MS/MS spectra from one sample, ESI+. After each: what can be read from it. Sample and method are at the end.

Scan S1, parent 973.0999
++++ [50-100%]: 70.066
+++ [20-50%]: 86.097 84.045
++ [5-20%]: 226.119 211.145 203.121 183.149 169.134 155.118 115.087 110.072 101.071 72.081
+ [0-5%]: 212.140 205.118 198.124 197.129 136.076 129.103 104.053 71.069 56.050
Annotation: Fragments with one fitting formula: 169.134 C9H17N2O+, 155.118 C8H15N2O+, 115.087 C5H11N2O+, 110.072 C5H8N3+, 101.071 C4H9N2O+, 86.097 C5H12N+, 84.045 C4H6NO+, 72.081 C4H10N+, 70.066 C4H8N+. Often a marker: 86.097 (leucine or isoleucine immonium), 84.045 (glutamate or glutamine fragment), 70.066 (proline immonium); isomers are possible. Retention 267 s.

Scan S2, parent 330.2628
++++ [50-100%]: 295.226 277.216 [C18H29O2+ (2 H2O + NH3 lost)] 90.977
+++ [20-50%]: 296.230 149.060 [C9H9O2+] 121.101 [C9H13+] 106.087 98.984 95.086 [C7H11+] 93.070 [C7H9+] 88.076 83.086 [C6H11+] 80.948
++ [5-20%]: 312.325 135.117 [C10H15+] 123.117 [C9H15+] 111.081 [C7H11O+] 91.893 71.086 [C5H11+] 70.065 67.055 [C5H7+] 57.070 [C4H9+]
Annotation: Ion formula C18H36NO4+; adduct and structure open. This scan alone may not settle the call. Confidence 0.91. Retention 298 s.

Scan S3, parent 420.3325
++++ [50-100%]: 171.138 [C10H19O2+ (piece *CCOC(=O)C(CC)CCCC)]
++ [5-20%]: 172.141 149.023 127.112 [C8H15O+ (piece *C(=O)C(CC)CCCC)] 57.070 [C4H9+ (piece *CCCC)]
+ [0-5%]: 81.070 74.097
Annotation: Likely Triethylene glycol bis(2-ethylhexanoate), CCCCC(CC)C(=O)OCCOCCOCCOC(=O)C(CC)CCCC (C22H42O6, [M+NH4]+). Confidence 0.85. Retention 393 s.
Structure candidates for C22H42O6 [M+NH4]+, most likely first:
Triethylene glycol bis(2-ethylhexanoate), CCCCC(CC)C(=O)OCCOCCOCCOC(=O)C(CC)CCCC, p=85%
none of these, p=15%

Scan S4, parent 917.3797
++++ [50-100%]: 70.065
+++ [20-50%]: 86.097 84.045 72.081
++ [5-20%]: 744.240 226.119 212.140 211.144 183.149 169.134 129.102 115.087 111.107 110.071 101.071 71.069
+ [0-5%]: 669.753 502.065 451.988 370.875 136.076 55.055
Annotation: Fragments with one fitting formula: 169.134 C9H17N2O+, 129.102 C6H13N2O+, 115.087 C5H11N2O+, 110.071 C5H8N3+, 101.071 C4H9N2O+, 86.097 C5H12N+, 84.045 C4H6NO+, 72.081 C4H10N+, 70.065 C4H8N+. Often a marker: 86.097 (leucine or isoleucine immonium), 84.045 (glutamate or glutamine fragment), 70.065 (proline immonium); isomers are possible. Retention 503 s.

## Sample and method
Organism: Homo sapiens
Mass spectrometer: Q Exactive
This injection: material: human milk
Tags: Human milk, Breastmilk
